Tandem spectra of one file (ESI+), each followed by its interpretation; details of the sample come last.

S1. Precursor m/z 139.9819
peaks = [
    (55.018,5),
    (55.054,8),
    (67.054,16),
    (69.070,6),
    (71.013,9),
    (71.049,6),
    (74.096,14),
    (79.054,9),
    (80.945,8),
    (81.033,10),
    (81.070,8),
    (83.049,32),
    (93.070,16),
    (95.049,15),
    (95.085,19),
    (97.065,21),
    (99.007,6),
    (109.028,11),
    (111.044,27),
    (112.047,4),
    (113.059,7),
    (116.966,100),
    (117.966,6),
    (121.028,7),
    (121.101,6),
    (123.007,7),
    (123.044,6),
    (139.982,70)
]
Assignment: No confident match or formula. Elutes at 1.3 min.

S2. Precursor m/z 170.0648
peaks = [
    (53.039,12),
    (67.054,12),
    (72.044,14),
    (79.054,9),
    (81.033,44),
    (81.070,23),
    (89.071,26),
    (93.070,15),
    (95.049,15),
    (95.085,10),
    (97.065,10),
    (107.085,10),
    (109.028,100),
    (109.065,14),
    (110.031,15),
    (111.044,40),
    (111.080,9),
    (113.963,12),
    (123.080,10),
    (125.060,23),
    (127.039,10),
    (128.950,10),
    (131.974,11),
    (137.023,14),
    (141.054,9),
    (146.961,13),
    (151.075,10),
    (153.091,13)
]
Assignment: Small ions: 123.080 C8H11O+, 111.080 C7H11O+, 109.065 C7H9O+, 107.085 C8H11+, 97.065 C6H9O+, 95.085 C7H11+, 95.049 C6H7O+, 93.070 C7H9+, 81.070 C6H9+, 81.033 C5H5O+, 79.054 C6H7+, 72.044 C3H6NO+, 67.054 C5H7+, 53.039 C4H5+. Elutes at 1.3 min.

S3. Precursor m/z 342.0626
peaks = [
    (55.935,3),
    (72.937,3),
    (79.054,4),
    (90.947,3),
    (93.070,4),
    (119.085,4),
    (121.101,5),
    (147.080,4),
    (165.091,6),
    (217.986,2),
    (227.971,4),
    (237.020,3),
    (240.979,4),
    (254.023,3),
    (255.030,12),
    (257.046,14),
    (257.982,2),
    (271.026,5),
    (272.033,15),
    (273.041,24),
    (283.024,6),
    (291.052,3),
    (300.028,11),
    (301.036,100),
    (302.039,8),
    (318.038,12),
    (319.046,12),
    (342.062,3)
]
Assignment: Probably not a sample metabolite as such: iron adduct ion, FeC13H20NO6+. Estimated probability 0.64. Elutes at 1.3 min.

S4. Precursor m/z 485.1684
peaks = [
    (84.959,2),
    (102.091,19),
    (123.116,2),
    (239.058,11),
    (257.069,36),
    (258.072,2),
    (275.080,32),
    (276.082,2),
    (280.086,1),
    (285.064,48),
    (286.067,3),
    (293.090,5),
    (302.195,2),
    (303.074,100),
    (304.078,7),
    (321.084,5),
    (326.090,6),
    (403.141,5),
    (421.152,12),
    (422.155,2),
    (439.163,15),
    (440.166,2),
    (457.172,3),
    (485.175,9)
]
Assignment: Tentative formulas, best first: C20H29N4O8S+ (98% of fragment height). Mass differences fit CH2O2 to 439.163, CH2O2 + H2O to 421.152. Small ions: 102.091 C5H12NO+. Elutes at 1.3 min.

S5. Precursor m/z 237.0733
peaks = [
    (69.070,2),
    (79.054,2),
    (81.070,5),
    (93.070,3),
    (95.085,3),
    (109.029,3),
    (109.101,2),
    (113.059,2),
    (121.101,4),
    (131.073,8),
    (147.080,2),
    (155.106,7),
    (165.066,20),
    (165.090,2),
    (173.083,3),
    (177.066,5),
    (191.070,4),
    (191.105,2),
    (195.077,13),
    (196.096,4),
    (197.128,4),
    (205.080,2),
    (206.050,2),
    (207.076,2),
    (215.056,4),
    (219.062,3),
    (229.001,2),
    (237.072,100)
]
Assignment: Ion formula probably C10H14NaO5+. A better scan would help confirm this. Elutes at 1.4 min.

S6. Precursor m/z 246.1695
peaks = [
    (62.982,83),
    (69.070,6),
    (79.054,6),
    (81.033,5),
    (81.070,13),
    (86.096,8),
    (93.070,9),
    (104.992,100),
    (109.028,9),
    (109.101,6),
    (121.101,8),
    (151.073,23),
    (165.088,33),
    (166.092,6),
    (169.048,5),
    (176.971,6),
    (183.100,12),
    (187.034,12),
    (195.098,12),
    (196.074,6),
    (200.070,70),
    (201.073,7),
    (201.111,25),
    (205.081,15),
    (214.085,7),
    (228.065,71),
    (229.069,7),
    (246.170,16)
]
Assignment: Ion formula probably C12H24NO4+. Much of the strong signal is not assigned to this ion. Elutes at 1.4 min.

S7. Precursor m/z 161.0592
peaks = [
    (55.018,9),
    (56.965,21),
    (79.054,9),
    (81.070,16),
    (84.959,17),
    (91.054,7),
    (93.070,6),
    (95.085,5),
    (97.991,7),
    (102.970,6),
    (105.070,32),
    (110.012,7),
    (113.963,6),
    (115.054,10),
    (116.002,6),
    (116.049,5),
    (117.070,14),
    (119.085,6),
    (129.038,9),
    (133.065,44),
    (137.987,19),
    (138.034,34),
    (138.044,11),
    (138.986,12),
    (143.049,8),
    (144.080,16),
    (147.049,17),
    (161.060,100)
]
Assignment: Ion formula probably C10H9O2+. Elutes at 1.4 min.

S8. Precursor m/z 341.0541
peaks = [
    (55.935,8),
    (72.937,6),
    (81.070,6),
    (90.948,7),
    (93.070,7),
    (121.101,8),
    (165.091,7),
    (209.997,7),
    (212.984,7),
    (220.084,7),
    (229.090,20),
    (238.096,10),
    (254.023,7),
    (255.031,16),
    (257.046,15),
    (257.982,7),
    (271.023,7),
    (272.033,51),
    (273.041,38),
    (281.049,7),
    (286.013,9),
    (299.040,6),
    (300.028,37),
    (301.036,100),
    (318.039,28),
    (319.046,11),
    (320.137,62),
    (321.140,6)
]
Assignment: Probably not a sample metabolite as such: iron adduct ion, FeC13H19NO6+. Estimated probability 0.79. Elutes at 1.4 min.

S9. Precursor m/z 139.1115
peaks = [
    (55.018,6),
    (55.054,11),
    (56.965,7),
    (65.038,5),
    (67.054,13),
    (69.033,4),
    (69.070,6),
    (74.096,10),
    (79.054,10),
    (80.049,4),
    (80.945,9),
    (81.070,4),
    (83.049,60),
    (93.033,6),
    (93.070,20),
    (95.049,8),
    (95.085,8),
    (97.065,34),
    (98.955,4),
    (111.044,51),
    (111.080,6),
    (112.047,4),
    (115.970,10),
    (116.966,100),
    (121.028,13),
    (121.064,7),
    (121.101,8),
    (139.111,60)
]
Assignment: Ion formula C9H15O+; adduct and structure open. Elutes at 1.4 min.

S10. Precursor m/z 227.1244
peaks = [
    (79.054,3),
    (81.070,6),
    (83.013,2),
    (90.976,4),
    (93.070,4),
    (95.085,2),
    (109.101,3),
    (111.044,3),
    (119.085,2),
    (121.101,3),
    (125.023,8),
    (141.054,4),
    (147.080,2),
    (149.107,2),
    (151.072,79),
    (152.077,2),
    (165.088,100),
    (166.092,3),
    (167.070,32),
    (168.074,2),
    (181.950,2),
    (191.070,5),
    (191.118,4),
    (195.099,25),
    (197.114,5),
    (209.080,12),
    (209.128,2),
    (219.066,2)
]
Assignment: Ion formula probably C10H20NaO4+. The call may need more than this one scan. Estimated probability 0.56. Elutes at 1.5 min.
Peak assignments: 197.114 = C9H18NaO3+ loss of CH2O | 195.099 = C9H16NaO3+ loss of CH4O | 165.088 = C8H14NaO2+ loss of C2H6O2 | 151.072 = C7H12NaO2+ loss of C3H8O2 | 81.070 = C6H9+

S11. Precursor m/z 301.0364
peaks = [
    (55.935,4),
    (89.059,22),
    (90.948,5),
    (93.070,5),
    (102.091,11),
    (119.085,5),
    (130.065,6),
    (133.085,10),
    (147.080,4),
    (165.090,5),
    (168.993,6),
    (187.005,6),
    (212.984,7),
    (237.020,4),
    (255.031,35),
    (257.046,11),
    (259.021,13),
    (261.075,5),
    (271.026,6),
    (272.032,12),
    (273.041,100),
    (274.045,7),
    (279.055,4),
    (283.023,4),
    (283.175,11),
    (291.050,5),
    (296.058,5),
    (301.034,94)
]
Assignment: Mass differences fit CO to 273.041, CO2 to 257.046, CH2O2 to 255.031. Small ions: 130.065 C9H8N+, 89.059 C4H9O2+. Commonly read as 89.059 (polyethylene glycol unit), though other structures fit. Elutes at 1.5 min.

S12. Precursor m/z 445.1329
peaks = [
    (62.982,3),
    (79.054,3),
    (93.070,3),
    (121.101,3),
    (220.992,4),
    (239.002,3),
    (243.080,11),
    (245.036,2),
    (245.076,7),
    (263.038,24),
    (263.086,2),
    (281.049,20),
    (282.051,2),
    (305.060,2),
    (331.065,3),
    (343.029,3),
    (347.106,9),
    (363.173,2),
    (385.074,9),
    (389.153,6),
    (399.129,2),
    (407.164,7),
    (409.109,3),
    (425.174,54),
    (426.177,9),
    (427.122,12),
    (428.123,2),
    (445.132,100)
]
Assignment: Mass differences fit H2O to 427.122. Small ions: 121.101 C9H13+, 79.054 C6H7+. Elutes at 1.5 min.

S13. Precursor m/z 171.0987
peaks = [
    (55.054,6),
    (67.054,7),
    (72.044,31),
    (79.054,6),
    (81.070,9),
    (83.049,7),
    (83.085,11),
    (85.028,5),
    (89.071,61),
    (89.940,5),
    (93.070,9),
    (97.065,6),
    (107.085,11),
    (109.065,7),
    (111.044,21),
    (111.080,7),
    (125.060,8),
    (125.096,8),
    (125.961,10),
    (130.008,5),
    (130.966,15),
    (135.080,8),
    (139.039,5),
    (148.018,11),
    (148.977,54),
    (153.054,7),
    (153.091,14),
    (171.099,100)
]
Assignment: Small ions: 125.060 C7H9O2+, 111.044 C6H7O2+, 97.065 C6H9O+. Elutes at 1.5 min.

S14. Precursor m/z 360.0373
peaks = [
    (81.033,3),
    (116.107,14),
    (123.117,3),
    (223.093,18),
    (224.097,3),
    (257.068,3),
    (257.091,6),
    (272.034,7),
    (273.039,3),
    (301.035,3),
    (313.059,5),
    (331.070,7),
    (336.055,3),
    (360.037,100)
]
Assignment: Small ions: 123.117 C9H15+, 116.107 C6H14NO+, 81.033 C5H5O+. Elutes at 1.5 min.

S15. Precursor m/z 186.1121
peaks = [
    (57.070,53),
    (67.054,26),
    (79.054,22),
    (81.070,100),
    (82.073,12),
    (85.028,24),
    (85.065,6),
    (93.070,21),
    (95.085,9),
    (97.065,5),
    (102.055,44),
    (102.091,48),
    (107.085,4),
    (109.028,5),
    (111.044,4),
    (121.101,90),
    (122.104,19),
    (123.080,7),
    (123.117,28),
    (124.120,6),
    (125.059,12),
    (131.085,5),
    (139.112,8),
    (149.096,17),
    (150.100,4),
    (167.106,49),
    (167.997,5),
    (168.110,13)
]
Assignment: Likely formula C9H15NO3 ([M+H]+, ion C9H16NO3+). A better scan would help confirm this. Estimated probability 0.77. Elutes at 1.6 min.
Chance of each structure for C9H15NO3 [M+H]+: CC(=O)CC(=O)NC(=O)CC(C)C (in silico) (6%) | 2-methyl-N-(3-oxobutanoyl)butanamide, CCC(C)C(=O)NC(=O)CC(C)=O (5%) | N-(3-oxobutanoyl)pentanamide, CCCCC(=O)NC(=O)CC(C)=O (4%) | something else (85%)
Peak assignments: 125.059 = C7H9O2+ loss of C2H7NO | 123.080 = C8H11O+ loss of CH5NO2 | 111.044 = C6H7O2+ loss of C3H9NO | 109.028 = C6H5O2+ loss of C3H11NO | 102.091 = C5H12NO+ loss of C4H4O2 | 102.055 = C4H8NO2+ loss of C5H8O | 97.065 = C6H9O+ loss of C3H7NO2 | 95.085 = C7H11+ loss of C2H5NO3 | 93.070 = C7H9+ loss of C2H7NO3 | 85.065 = C5H9O+ | 85.028 = C4H5O2+ | 81.070 = C6H9+ | 79.054 = C6H7+ | 67.054 = C5H7+ | 57.070 = C4H9+

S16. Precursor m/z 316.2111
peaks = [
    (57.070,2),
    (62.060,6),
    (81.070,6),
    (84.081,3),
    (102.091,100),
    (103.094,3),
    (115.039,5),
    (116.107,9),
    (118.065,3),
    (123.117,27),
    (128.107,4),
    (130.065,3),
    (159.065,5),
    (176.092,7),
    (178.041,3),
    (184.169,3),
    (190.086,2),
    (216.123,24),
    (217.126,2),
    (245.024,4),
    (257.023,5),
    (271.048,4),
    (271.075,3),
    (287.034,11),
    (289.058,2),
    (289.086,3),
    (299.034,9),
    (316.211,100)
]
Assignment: [M+H]+ of C16H29NO5; a weak lead is COC(=O)CCC(=O)OCCN1C(C)(C)CC(O)CC1(C)C or something close to it. Estimated probability 0.52. Elutes at 1.6 min.
Chance of each structure for C16H29NO5 [M+H]+: COC(=O)CCC(=O)OCCN1C(C)(C)CC(O)CC1(C)C (16%) | C=C(CC(=O)OC)OOCCN1C(C)(C)CC(O)CC1(C)C (6%) | COC(=O)CCC(=O)OCCN1C(C)(C)CCC(O)C1(C)C (5%) | COC(=O)CCC(=O)OC1CC(C)(C)N(CCO)C(C)(C)C1 (in silico) (3%) | something else (70%)
Peak assignments: 316.211 = C16H30NO5+ precursor | 216.123 = C10H18NO4+ | 176.092 = C7H14NO4+ | 159.065 = C7H11O4+ | 128.107 = C7H14NO+ | 123.117 = C9H15+ | 116.107 = C6H14NO+ | 115.039 = C5H7O3+ | 102.091 = C5H12NO+ | 81.070 = C6H9+ | 62.060 = C2H8NO+

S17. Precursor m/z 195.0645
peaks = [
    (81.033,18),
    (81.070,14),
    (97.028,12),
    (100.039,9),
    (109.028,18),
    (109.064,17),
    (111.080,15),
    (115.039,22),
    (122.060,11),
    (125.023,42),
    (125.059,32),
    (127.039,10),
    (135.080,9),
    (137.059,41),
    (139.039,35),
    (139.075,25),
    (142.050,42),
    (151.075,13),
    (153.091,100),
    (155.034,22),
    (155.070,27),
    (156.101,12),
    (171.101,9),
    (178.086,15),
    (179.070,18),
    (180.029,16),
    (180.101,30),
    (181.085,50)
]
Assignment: Likely formula C10H10O4 ([M+H]+, ion C10H11O4+). Estimated probability 0.78. Elutes at 1.6 min.
Peak assignments: 155.034 = C7H7O4+ loss of C3H4 | 151.075 = C9H11O2+ loss of CO2 | 139.075 = C8H11O2+ loss of C2O2 | 139.039 = C7H7O3+ loss of C3H4O | 137.059 = C8H9O2+ loss of C2H2O2 | 127.039 = C6H7O3+ loss of C4H4O | 125.059 = C7H9O2+ loss of C3H2O2 | 125.023 = C6H5O3+ loss of C4H6O | 115.039 = C5H7O3+ loss of C5H4O | 111.080 = C7H11O+ loss of C3O3 | 109.064 = C7H9O+ loss of C3H2O3 | 109.028 = C6H5O2+ loss of C4H6O2 | 97.028 = C5H5O2+ loss of C5H6O2 | 81.070 = C6H9+ | 81.033 = C5H5O+

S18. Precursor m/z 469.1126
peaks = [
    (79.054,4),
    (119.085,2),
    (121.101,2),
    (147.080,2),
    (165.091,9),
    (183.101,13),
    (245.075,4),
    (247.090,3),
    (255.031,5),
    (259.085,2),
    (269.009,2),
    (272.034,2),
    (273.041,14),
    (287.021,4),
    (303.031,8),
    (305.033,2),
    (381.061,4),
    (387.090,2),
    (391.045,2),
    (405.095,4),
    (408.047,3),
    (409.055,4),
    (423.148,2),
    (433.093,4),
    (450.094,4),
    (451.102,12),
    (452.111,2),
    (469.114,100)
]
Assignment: Mass differences fit H2O to 451.102, 2 H2O to 433.093. Small ions: 121.101 C9H13+, 119.085 C9H11+, 79.054 C6H7+. Elutes at 1.6 min.

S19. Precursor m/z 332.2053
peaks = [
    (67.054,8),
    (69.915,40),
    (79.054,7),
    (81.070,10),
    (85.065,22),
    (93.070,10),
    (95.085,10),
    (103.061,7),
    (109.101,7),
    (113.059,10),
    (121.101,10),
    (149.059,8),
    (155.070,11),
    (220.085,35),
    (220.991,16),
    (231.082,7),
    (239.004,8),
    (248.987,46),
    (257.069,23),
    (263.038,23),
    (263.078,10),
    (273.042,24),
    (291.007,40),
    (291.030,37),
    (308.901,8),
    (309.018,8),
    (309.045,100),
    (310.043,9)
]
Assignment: Ion formula probably C16H30NO6+. A better scan would help confirm this. Much of the strong signal is not assigned to this ion. Elutes at 1.6 min.

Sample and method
Species named by the depositors: Alternaria
MS platform: Q Exactive
Method: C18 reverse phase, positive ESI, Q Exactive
Extract: ethyl acetate
Dataset: Chemical and Genetic Fungal Diversity
Tags: LCMS, ALTERNARIA
